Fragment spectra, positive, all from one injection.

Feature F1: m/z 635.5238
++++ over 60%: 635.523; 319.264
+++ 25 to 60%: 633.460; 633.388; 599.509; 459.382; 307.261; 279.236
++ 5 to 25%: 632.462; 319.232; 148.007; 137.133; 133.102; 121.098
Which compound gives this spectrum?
Tentative composition C39H71O6+. This scan alone may not settle the call. Retention time: 653 s.

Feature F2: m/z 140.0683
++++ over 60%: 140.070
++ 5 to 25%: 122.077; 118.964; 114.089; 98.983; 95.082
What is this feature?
Tentative composition C5H11NNaO2+. This ion alone may not settle the call. Retention time: 677 s.

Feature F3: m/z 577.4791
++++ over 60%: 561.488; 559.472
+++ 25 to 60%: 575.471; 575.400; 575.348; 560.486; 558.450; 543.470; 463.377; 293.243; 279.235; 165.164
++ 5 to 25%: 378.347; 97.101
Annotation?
Low-mass fragments fit 165.164 C12H21+, 97.101 C7H13+. Retention time: 710 s.

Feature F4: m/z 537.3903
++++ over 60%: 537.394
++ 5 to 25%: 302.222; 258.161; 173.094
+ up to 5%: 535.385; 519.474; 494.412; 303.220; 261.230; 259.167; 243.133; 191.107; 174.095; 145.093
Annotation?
Unassigned. Retention time: 721 s.

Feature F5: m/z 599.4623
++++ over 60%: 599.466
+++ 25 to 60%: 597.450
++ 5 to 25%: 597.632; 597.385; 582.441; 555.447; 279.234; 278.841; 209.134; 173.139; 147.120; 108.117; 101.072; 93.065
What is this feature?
Tentative composition C36H64NaO5+. This ion alone may not settle the call. Retention time: 724 s.

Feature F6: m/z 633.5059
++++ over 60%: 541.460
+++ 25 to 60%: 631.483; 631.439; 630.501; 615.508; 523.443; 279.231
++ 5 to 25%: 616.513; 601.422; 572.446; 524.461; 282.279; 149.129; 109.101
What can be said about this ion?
Tentative composition C34H69N2O8+. This scan alone may not settle the call. Retention time: 725 s.

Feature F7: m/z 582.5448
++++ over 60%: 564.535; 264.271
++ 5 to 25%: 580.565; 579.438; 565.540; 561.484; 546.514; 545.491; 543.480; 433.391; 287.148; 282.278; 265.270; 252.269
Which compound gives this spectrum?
Likely the lipid Cer 36:1;O3 (C36H71NO4, [M+H]+). Retention time: 743 s.
Assigned peaks: m/z 252.269 C17H34N+ | m/z 264.271 C18H34N+ | m/z 282.278 C18H36NO+ | m/z 564.535 C36H70NO3+

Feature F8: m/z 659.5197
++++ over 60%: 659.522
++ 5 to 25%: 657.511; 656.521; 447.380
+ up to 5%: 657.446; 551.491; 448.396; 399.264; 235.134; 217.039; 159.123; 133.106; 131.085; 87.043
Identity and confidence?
Tentative composition C39H72NaO6+. This ion alone may not settle the call. Retention time: 782 s.

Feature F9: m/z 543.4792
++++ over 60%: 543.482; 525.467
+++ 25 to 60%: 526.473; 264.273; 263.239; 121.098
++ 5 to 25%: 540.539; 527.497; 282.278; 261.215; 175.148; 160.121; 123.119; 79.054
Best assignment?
Precursor loses H2O to 525.467. Low-mass fragments fit 79.054 C6H7+. Retention time: 800 s.

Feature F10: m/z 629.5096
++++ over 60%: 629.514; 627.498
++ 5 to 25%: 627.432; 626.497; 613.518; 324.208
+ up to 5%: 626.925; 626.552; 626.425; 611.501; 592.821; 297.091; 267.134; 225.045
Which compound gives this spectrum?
Ranked ion formulas (unconfirmed): C35H69N2O7+ (score 0.38, explains 56%). Retention time: 814 s.

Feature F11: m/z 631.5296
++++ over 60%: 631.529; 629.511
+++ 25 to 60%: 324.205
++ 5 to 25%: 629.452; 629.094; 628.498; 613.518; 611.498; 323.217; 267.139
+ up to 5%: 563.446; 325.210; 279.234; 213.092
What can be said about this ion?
Tentative composition C40H71O5+. This scan alone may not settle the call. Retention time: 815 s.

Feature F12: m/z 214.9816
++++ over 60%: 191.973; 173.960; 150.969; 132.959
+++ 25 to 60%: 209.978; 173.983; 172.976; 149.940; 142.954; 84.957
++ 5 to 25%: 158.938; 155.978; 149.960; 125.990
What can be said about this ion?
Likely inorganic or metal-containing ion. Retention time: 899 s.

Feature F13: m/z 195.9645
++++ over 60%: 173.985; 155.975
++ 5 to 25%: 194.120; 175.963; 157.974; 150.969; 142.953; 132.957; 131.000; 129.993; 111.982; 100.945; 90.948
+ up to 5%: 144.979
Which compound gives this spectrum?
Likely inorganic or metal-containing ion. This scan alone may not settle the call. Retention time: 901 s.

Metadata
Sample origin: Mus musculus
Acquired on: maXis
Study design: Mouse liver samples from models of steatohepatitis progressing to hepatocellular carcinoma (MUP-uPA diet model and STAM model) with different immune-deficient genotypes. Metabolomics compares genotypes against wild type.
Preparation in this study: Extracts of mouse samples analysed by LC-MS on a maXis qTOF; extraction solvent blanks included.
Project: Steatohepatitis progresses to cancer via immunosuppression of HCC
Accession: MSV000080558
